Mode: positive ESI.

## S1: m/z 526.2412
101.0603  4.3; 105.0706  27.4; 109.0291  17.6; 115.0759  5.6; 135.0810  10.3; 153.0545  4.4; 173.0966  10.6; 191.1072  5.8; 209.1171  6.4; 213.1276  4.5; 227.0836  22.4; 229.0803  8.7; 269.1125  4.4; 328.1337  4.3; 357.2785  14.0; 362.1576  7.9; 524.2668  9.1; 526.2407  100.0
Formula candidates: C22H41NO11P+ (91% of fragment height). By mass alone: 135.0810 C9H11O+, 115.0759 C6H11O2+, 109.0291 C6H5O2+, 105.0706 C8H9+, 101.0603 C5H9O2+. RT 11.9 min.

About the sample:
Source: Fusarium fujikuroi
Instrument: Q Exactive
Sample metadata: material: culture extract; treatment: unconditioned medium control; medium: low-nitrogen ICI medium (6 mM NH4NO3)
Study: Fusarium
Repository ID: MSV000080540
